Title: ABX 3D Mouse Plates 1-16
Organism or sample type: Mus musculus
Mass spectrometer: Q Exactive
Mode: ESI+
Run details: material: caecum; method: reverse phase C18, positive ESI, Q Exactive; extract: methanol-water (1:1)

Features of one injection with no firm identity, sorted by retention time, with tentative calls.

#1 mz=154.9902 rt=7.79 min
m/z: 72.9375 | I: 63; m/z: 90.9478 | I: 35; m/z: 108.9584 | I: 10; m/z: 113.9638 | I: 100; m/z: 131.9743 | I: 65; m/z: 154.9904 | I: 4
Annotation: Likely inorganic or metal-containing ion.

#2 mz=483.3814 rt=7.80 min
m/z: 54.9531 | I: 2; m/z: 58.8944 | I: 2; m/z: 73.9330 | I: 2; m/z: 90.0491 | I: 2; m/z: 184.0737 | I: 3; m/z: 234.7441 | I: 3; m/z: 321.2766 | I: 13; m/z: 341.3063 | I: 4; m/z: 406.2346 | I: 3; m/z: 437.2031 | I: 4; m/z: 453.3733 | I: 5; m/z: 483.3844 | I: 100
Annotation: Ion formula probably C30H52NaO3+.

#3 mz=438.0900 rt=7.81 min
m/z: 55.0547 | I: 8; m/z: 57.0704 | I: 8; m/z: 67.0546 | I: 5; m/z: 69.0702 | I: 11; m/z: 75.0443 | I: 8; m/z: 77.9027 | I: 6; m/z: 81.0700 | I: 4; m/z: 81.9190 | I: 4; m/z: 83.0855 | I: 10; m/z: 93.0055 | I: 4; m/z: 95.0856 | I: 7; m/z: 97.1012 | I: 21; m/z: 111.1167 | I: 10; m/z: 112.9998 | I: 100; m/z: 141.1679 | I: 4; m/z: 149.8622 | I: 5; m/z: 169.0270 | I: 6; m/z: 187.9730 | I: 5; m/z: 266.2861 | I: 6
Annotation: Small ions: 111.1167 C8H15+, 97.1012 C7H13+, 95.0856 C7H11+, 83.0855 C6H11+, 75.0443 C3H7O2+, 69.0702 C5H9+, 67.0546 C5H7+, 57.0704 C4H9+, 55.0547 C4H7+.

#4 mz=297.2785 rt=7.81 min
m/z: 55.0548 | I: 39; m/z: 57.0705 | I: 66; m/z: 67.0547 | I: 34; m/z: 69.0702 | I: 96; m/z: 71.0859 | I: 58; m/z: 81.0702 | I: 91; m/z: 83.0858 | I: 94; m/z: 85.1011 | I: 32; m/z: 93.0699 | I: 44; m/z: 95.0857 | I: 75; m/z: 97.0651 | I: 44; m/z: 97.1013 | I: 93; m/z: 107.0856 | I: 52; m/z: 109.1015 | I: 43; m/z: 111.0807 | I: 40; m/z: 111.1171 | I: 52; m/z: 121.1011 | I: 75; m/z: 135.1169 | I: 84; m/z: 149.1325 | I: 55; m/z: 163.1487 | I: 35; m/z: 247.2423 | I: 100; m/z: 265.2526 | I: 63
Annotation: Tentatively the lipid FA 18:1 methyl ester (C19H36O2, [M+H]+).
Peak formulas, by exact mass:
- 55.0548 C4H7+
- 57.0705 C4H9+
- 67.0547 C5H7+
- 69.0702 C5H9+
- 71.0859 C5H11+
- 81.0702 C6H9+
- 83.0858 C6H11+
- 85.1011 C6H13+
- 93.0699 C7H9+
- 95.0857 C7H11+
- 97.0651 C6H9O+
- 97.1013 C7H13+
- 107.0856 C8H11+ (loss of C11H26O2)
- 109.1015 C8H13+ (loss of C11H24O2)
- 111.0807 C7H11O+ (loss of C12H26O)
- 111.1171 C8H15+ (loss of C11H22O2)
- 121.1011 C9H13+ (loss of C10H24O2)
- 135.1169 C10H15+ (loss of C9H22O2)
- 149.1325 C11H17+ (loss of C8H20O2)
- 163.1487 C12H19+ (loss of C7H18O2)
- 247.2423 C18H31+ (loss of CH6O2)
- 265.2526 C18H33O+ (loss of CH4O)

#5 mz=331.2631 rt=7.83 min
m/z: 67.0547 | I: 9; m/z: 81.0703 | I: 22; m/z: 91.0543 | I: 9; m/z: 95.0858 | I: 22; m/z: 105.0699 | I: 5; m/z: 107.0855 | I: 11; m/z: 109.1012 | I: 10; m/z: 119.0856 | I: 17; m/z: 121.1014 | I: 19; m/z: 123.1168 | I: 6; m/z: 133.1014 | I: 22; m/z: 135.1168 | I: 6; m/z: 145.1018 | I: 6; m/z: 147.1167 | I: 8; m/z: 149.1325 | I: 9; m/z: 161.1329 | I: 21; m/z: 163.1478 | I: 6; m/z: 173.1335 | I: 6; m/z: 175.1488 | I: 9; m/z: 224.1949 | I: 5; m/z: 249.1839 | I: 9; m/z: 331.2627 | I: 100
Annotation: Tentatively the lipid FA 22:4;O (C22H36O3, [M+H-H2O]+).
Peak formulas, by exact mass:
- 67.0547 C5H7+
- 81.0703 C6H9+
- 91.0543 C7H7+
- 95.0858 C7H11+
- 105.0699 C8H9+
- 107.0855 C8H11+
- 109.1012 C8H13+
- 119.0856 C9H11+
- 121.1014 C9H13+
- 123.1168 C9H15+
- 133.1014 C10H13+ (loss of C12H22O2)
- 135.1168 C10H15+ (loss of C12H20O2)
- 145.1018 C11H13+ (loss of C11H22O2)
- 147.1167 C11H15+ (loss of C11H20O2)
- 149.1325 C11H17+ (loss of C11H18O2)
- 161.1329 C12H17+ (loss of C10H18O2)
- 163.1478 C12H19+ (loss of C10H16O2)
- 173.1335 C13H17+ (loss of C9H18O2)
- 175.1488 C13H19+ (loss of C9H16O2)
- 249.1839 C16H25O2+ (loss of C6H10)
- 331.2627 C22H35O2+ precursor

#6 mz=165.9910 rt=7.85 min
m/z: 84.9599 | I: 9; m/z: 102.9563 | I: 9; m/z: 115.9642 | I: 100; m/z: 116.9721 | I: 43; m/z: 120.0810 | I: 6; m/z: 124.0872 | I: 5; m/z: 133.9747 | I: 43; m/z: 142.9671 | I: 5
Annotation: Likely inorganic or metal-containing ion.

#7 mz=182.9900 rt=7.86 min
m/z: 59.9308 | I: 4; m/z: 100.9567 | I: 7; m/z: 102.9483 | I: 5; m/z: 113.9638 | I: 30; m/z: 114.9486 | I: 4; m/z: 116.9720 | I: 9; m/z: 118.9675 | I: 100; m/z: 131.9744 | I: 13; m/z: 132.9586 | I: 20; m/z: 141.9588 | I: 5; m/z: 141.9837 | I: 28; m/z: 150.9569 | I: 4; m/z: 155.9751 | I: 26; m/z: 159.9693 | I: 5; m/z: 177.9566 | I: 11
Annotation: Likely inorganic or metal-containing ion.

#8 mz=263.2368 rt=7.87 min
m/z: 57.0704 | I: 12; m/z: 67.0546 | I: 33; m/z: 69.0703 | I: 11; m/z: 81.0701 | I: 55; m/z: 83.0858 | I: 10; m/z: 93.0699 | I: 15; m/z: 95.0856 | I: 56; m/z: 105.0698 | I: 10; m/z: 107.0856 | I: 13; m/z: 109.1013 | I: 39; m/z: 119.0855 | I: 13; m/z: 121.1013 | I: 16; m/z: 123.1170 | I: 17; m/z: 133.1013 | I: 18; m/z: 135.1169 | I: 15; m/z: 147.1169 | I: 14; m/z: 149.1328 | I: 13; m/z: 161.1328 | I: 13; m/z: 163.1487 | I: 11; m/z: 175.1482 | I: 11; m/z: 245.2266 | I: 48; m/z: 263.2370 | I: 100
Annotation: The ion is C18H31O+. Class: Fatty Acyls.
Peak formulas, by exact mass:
- 57.0704 C4H9+
- 67.0546 C5H7+ (loss of C13H24O)
- 69.0703 C5H9+ (loss of C13H22O)
- 81.0701 C6H9+ (loss of C12H22O)
- 83.0858 C6H11+ (loss of C12H20O)
- 93.0699 C7H9+ (loss of C11H22O)
- 95.0856 C7H11+ (loss of C11H20O)
- 105.0698 C8H9+ (loss of C10H22O)
- 107.0856 C8H11+ (loss of C10H20O)
- 109.1013 C8H13+ (loss of C10H18O)
- 119.0855 C9H11+ (loss of C9H20O)
- 121.1013 C9H13+ (loss of C9H18O)
- 123.1170 C9H15+ (loss of C9H16O)
- 133.1013 C10H13+ (loss of C8H18O)
- 135.1169 C10H15+ (loss of C8H16O)
- 147.1169 C11H15+ (loss of C7H16O)
- 149.1328 C11H17+ (loss of C7H14O)
- 161.1328 C12H17+ (loss of C6H14O)
- 163.1487 C12H19+ (loss of C6H12O)
- 175.1482 C13H19+ (loss of C5H12O)
- 245.2266 C18H29+ (loss of H2O)
- 263.2370 C18H31O+ precursor

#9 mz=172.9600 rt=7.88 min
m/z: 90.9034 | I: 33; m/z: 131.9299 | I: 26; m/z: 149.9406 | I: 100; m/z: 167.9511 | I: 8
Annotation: Likely inorganic or metal-containing ion.

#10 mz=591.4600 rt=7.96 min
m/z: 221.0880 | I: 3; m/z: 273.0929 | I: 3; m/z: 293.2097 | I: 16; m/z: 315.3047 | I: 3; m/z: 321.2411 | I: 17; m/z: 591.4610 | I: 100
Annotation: Ion formula probably C34H64NaO6+.
Candidates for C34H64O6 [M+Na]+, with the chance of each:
- 4,7-di(nonanoyloxy)heptyl nonanoate, CCCCCCCCC(=O)OCCCC(CCCOC(=O)CCCCCCCC)OC(=O)CCCCCCCC: 22%
- none of these: 78%
Peak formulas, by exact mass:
- 293.2097 C16H30NaO3+
- 315.3047 C23H39+
- 321.2411 C18H34NaO3+
- 591.4610 C34H64NaO6+ precursor

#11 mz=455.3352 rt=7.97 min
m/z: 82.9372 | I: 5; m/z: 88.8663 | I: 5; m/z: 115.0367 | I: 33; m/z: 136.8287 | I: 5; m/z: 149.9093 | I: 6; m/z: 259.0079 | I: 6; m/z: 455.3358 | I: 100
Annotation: Ion formula probably C24H48NaO6+.
Peak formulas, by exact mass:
- 115.0367 C3H8NaO3+
- 455.3358 C24H48NaO6+ precursor

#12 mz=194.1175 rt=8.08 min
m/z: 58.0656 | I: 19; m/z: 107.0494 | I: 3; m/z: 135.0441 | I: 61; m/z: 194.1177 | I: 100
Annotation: Tentatively (4-carboxyphenyl)methyl-trimethylazanium, C[N+](C)(C)Cc1ccc(C(=O)O)cc1 (C11H16NO2, [M]+).
Candidates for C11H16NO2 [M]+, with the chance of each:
- (4-carboxyphenyl)methyl-trimethylazanium, C[N+](C)(C)Cc1ccc(C(=O)O)cc1: 58%
- (3-carboxyphenyl)methyl-trimethylazanium, C[N+](C)(C)Cc1cccc(C(=O)O)c1: 6%
- none of these: 36%
Peak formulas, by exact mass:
- 58.0656 C3H8N+ (loss of C8H8O2)
- 107.0494 C7H7O+ (loss of C4H9NO)
- 135.0441 C8H7O2+ (loss of C3H9N)
- 194.1177 C11H16NO2+ precursor

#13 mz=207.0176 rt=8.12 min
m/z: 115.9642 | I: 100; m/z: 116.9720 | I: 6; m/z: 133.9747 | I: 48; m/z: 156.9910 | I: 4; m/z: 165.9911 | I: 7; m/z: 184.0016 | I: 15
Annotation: Likely inorganic or metal-containing ion. A better scan would help confirm this.

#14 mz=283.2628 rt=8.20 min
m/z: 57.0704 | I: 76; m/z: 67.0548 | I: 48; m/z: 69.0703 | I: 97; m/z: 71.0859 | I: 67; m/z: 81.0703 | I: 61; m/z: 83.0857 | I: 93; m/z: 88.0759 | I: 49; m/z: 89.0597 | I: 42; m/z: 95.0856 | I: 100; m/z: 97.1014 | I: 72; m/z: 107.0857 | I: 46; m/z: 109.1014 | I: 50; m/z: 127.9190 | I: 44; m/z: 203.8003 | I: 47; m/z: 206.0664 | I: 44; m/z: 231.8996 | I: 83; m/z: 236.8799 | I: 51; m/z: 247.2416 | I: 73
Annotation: C18H35O2+; most likely C18H34O2 as [M+H]+. No structure assigned. A better scan would help confirm this.
Peak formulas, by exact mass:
- 57.0704 C4H9+
- 67.0548 C5H7+
- 69.0703 C5H9+
- 71.0859 C5H11+
- 81.0703 C6H9+
- 83.0857 C6H11+
- 95.0856 C7H11+ (loss of C11H24O2)
- 97.1014 C7H13+ (loss of C11H22O2)
- 107.0857 C8H11+ (loss of C10H24O2)
- 109.1014 C8H13+ (loss of C10H22O2)
- 247.2416 C18H31+ (loss of 2 H2O)

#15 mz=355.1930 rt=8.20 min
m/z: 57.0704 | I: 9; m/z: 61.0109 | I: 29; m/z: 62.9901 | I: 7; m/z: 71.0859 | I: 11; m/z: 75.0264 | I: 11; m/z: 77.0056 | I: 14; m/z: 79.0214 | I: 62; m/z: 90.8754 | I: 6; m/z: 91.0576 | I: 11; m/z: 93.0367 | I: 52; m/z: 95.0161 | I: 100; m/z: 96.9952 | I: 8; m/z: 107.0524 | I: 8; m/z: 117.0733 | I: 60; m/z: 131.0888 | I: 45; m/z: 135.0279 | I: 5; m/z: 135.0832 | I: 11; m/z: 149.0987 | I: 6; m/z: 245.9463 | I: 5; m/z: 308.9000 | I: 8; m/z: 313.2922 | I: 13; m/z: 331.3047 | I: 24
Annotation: Small ions: 71.0859 C5H11+, 57.0704 C4H9+. Ranked ion formulas (unconfirmed): C19H31O4S+, score 0.40.
